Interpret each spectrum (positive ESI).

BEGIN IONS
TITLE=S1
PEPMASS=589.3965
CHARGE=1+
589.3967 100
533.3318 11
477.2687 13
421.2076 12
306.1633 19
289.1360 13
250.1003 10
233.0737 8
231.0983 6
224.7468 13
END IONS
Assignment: [M+H]+ of C33H56N4OS2; best candidate, uncertain: CCCCCCCCSc1nc(Nc2cc(C(C)(C)C)c(O)c(C(C)(C)C)c2)nc(SCCCCCCCC)n1. Retention 8.0 min.

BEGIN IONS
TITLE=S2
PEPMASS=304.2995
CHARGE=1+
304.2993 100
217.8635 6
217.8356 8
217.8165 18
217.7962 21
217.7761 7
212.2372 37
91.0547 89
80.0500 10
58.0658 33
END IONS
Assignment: The ion is C21H38N+. This scan alone may not settle the call. Estimated probability 0.98. Retention 7.4 min.
Assigned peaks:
  58.0658 = C3H8N+
  80.0500 = C5H6N+
  91.0547 = C7H7+
  212.2372 = C14H30N+ (C7H8 lost)
  304.2993 = precursor

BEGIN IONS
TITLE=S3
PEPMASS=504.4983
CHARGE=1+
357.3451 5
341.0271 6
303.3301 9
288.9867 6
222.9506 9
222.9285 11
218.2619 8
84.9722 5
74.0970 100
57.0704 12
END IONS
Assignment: Low-mass fragments fit 74.0970 C4H12N+, 57.0704 C4H9+. Retention 7.1 min.

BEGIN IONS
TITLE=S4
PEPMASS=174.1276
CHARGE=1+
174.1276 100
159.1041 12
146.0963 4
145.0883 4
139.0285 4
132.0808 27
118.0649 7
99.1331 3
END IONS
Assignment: [M+H]+ of C12H15N, probably 2,2,4-Trimethyl-1,2-dihydroquinoline, CC1=CC(C)(C)Nc2ccccc21. Estimated probability 0.84. Retention 7.1 min.
Assigned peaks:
  118.0649 = C8H8N+ (C4H8 lost)
  132.0808 = C9H10N+ (C3H6 lost)
  145.0883 = C10H11N+•
  146.0963 = C10H12N+ (C2H4 lost)
  159.1041 = C11H13N+•
  174.1276 = precursor
Chance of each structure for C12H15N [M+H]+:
  2,2,4-Trimethyl-1,2-dihydroquinoline, CC1=CC(C)(C)Nc2ccccc21, p=0.84
  other, p=0.16

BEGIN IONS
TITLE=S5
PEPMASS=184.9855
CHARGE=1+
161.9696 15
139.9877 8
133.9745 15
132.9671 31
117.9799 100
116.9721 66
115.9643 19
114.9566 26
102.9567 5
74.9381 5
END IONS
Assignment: Likely inorganic or metal-containing ion. Estimated probability 0.80. Retention 8.3 min.

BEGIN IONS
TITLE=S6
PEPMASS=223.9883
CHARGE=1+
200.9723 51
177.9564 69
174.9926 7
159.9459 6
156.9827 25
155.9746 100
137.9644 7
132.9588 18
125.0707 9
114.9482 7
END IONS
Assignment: Likely inorganic or metal-containing ion. Estimated probability 0.80. Retention 8.3 min.

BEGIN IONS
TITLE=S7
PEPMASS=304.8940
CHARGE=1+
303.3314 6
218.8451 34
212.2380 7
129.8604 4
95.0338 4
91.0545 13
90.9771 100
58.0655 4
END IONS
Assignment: Likely inorganic or metal-containing ion. This scan alone may not settle the call. Estimated probability 0.67. Retention 8.2 min.

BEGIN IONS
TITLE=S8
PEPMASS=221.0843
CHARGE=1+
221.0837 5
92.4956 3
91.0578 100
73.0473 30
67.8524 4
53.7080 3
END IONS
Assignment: Likely metal adduct ion. This scan alone may not settle the call. Estimated probability 0.95. Retention 8.2 min.

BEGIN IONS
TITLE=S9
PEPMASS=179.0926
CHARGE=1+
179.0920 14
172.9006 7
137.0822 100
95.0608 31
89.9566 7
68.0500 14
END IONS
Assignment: Likely formula C8H10N4O ([M+H]+, ion C8H11N4O+). Estimated probability 0.90. Retention 6.8 min.
Assigned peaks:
  68.0500 = C4H6N+ (C4H5N3O lost)
  95.0608 = C5H7N2+ (C3H4N2O lost)
  137.0822 = C6H9N4+ (C2H2O lost)
  179.0920 = precursor

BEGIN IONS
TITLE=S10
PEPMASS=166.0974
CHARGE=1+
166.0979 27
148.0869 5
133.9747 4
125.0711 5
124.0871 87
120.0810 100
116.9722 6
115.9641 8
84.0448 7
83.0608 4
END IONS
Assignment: The ion is C8H12N3O+. Retention 8.1 min.

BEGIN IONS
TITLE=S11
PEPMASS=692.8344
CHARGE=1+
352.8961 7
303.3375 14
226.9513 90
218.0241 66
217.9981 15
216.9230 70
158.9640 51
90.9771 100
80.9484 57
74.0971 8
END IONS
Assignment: Likely inorganic or metal-containing ion. Estimated probability 0.80. Retention 8.1 min.

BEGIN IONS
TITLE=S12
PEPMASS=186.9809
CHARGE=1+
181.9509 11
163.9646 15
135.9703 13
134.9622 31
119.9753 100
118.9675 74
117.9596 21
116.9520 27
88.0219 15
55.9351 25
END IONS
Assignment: Likely inorganic or metal-containing ion. Estimated probability 0.80. Retention 8.2 min.

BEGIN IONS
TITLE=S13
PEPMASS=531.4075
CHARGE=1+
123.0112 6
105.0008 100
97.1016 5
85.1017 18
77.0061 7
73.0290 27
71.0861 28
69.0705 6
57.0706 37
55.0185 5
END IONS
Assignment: Likely CCCCCCCCCCCCOC(=O)CCSCCC(=O)OCCCCCCC(O)CCCCC or a close isomer (C30H58O5S, [M+H]+). Likely class: Carboxylic acids and derivatives. Estimated probability 0.87. Retention 6.9 min.
Assigned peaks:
  55.0185 = C3H3O+
  57.0706 = C4H9+
  69.0705 = C5H9+
  71.0861 = C5H11+
  73.0290 = C3H5O2+
  77.0061 = C2H5OS+
  85.1017 = C6H13+
  97.1016 = C7H13+
  105.0008 = C3H5O2S+
  123.0112 = C3H7O3S+
Chance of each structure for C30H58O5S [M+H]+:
  Didodecyl 3,3'-sulphinylbispropionate, CCCCCCCCCCCCOC(=O)CC[S+]([O-])CCC(=O)OCCCCCCCCCCCC, p=0.30
  CCCCCCCCCCCCOC(=O)CCSCCC(=O)OCCCCCCC(O)CCCCC, p=0.05
  CCCCCCCCCCCCOC(=O)CCSCC(O)C(=O)OCCCCCCCCCCCC, p=0.04
  CC(C)CCCCCCCCCOC(=O)CC[S+]([O-])CCC(=O)OCCCCCCCCCC(C)C (in silico), p=0.03
  CCCCCCCCCCCCOC(=O)CCSCCC(=O)OCCCCCCCCCCCCO (in silico), p=0.03
  other, p=0.55

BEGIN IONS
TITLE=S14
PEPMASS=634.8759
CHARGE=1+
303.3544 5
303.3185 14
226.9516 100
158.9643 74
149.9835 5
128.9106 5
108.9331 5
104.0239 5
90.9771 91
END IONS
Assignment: Likely inorganic or metal-containing ion. Estimated probability 0.80. Retention 8.1 min.

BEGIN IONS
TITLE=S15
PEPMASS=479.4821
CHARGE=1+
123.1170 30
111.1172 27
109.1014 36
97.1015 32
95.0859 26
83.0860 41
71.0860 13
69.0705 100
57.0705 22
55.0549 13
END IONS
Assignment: Tentatively the lipid FA 32:1 (C32H62O2, [M+H]+). Estimated probability 0.65. Retention 7.3 min.
Assigned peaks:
  55.0549 = C4H7+
  57.0705 = C4H9+
  69.0705 = C5H9+
  71.0860 = C5H11+
  83.0860 = C6H11+
  95.0859 = C7H11+
  97.1015 = C7H13+
  109.1014 = C8H13+
  111.1172 = C8H15+
  123.1170 = C9H15+

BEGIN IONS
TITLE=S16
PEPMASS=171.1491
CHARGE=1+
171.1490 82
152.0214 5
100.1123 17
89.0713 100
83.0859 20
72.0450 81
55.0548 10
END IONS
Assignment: Likely formula C9H18N2O ([M+H]+, ion C9H19N2O+). Estimated probability 0.90. Retention 7.5 min.
Assigned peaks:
  55.0548 = C4H7+ (C5H12N2O lost)
  72.0450 = C3H6NO+ (C6H13N lost)
  83.0859 = C6H11+ (C3H8N2O lost)
  89.0713 = C3H9N2O+ (C6H10 lost)
  100.1123 = C6H14N+ (C3H5NO lost)
  171.1490 = precursor
Chance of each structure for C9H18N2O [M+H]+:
  3-Cyclohexyl-1,1-dimethylurea, CN(C)C(=O)NC1CCCCC1, p=0.28
  other, p=0.72

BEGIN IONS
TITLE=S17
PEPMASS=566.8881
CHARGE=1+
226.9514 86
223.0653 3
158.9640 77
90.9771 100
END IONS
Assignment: Likely inorganic or metal-containing ion. Estimated probability 0.80. Retention 8.2 min.

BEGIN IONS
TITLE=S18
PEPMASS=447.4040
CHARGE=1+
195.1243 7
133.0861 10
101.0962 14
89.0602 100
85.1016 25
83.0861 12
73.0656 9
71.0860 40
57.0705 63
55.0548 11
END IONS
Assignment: Tentatively 2-[2-[2-(2-octadecoxyethoxy)ethoxy]ethoxy]ethanol, CCCCCCCCCCCCCCCCCCOCCOCCOCCOCCO or a related isomer (C26H54O5, [M+H]+). Estimated probability 0.51. Retention 6.6 min.
Assigned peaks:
  55.0548 = C4H7+
  57.0705 = C4H9+
  71.0860 = C5H11+
  73.0656 = C4H9O+
  83.0861 = C6H11+
  85.1016 = C6H13+
  101.0962 = C6H13O+
Chance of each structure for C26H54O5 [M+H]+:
  2-[2-[2-(2-octadecoxyethoxy)ethoxy]ethoxy]ethanol, CCCCCCCCCCCCCCCCCCOCCOCCOCCOCCO, p=0.51
  other, p=0.49

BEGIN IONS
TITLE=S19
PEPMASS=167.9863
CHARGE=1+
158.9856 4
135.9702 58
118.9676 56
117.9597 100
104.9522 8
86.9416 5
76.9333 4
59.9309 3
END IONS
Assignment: Likely inorganic or metal-containing ion. Estimated probability 0.80. Retention 8.2 min.

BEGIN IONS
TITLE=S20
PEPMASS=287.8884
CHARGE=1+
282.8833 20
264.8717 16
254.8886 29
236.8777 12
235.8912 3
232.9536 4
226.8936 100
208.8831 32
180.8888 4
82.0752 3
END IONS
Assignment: Likely inorganic or metal-containing ion. Estimated probability 0.80. Retention 8.2 min.

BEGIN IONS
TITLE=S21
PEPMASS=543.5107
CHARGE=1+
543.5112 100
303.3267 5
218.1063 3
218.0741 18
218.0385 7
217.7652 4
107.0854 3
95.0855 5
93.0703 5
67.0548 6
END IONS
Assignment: Low-mass fragments fit 107.0854 C8H11+, 95.0855 C7H11+, 93.0703 C7H9+, 67.0548 C5H7+. Retention 8.1 min.

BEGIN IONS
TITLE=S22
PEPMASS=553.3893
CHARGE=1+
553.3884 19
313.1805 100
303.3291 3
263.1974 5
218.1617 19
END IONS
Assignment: Likely CCCCCCCCCCCCOC(=O)CCSCCC(=O)OCCCCCCC(O)CCCCC or a close isomer (C30H58O5S, [M+Na]+). Another ion of the same compound would help confirm this. Estimated probability 0.81. Retention 6.9 min.
Assigned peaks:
  313.1805 = C15H30NaO3S+
  553.3884 = precursor

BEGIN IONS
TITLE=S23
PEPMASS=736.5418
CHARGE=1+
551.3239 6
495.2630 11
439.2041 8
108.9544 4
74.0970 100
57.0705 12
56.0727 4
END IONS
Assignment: Tentative composition C51H71NNaO+. This scan alone may not settle the call. Estimated probability 0.82. Retention 6.6 min.
Assigned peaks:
  57.0705 = C4H9+
  74.0970 = C4H12N+
  439.2041 = C31H28NaO+

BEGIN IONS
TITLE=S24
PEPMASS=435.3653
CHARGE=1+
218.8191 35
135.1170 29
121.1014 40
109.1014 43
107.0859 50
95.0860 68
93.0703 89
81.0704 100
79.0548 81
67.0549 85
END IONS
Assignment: Low-mass fragments fit 135.1170 C10H15+, 121.1014 C9H13+, 109.1014 C8H13+, 107.0859 C8H11+, 95.0860 C7H11+, 93.0703 C7H9+, 81.0704 C6H9+, 79.0548 C6H7+. Retention 6.8 min.

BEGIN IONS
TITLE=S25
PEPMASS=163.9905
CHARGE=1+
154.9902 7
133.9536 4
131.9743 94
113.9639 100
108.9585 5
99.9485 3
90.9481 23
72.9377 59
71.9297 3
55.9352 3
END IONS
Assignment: Likely inorganic or metal-containing ion. Estimated probability 0.80. Retention 8.2 min.

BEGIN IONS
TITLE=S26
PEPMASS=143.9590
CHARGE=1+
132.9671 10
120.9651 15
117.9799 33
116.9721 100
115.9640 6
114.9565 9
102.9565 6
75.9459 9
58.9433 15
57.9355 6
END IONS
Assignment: Likely inorganic or metal-containing ion. Estimated probability 0.80. Retention 8.3 min.

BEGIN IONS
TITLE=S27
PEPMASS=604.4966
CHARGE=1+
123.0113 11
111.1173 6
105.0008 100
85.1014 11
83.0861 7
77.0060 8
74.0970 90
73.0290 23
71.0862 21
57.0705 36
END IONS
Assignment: Tentative composition C34H70NO5S+. Estimated probability 0.64. Retention 6.9 min.
Assigned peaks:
  57.0705 = C4H9+
  71.0862 = C5H11+
  73.0290 = C3H5O2+
  77.0060 = C2H5OS+
  83.0861 = C6H11+
  85.1014 = C6H13+
  105.0008 = C3H5O2S+
  111.1173 = C8H15+
  123.0113 = C3H7O3S+

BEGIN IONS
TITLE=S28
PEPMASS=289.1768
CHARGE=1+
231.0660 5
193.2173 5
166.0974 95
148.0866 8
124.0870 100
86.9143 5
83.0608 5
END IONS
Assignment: Likely formula C14H20N6O ([M+H]+, ion C14H21N6O+). Estimated probability 0.88. Retention 8.1 min.
Assigned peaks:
  83.0608 = C4H7N2+
  124.0870 = C6H10N3+ (C8H11N3O lost)
  148.0866 = C8H10N3+ (C6H11N3O lost)
  166.0974 = C8H12N3O+ (C6H9N3 lost)

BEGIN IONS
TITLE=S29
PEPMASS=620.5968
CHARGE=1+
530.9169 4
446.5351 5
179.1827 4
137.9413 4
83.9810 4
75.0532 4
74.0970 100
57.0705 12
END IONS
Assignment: Tentative composition C40H78NO3+. Estimated probability 0.72. Retention 7.3 min.
Assigned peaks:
  57.0705 = C4H9+

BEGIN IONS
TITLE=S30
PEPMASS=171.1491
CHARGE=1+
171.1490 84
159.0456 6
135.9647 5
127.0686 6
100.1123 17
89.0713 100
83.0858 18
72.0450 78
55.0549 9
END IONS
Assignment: Likely formula C9H18N2O ([M+H]+, ion C9H19N2O+). Estimated probability 0.89. Retention 7.1 min.
Assigned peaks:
  55.0549 = C4H7+ (C5H12N2O lost)
  72.0450 = C3H6NO+ (C6H13N lost)
  83.0858 = C6H11+ (C3H8N2O lost)
  89.0713 = C3H9N2O+ (C6H10 lost)
  100.1123 = C6H14N+ (C3H5NO lost)
  171.1490 = precursor
Chance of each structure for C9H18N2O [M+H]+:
  3-Cyclohexyl-1,1-dimethylurea, CN(C)C(=O)NC1CCCCC1, p=0.28
  other, p=0.72

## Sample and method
Listed for the study as a whole: Botrytis cinerea, Bacillus subtilis
MS platform: Q Exactive HF
Study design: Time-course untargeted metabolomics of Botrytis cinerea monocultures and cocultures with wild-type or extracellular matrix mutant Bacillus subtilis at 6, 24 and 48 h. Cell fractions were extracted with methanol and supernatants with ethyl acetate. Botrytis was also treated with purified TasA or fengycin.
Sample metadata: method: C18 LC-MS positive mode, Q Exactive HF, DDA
Study: Botrytis-Bacillus - Interaction
Keywords: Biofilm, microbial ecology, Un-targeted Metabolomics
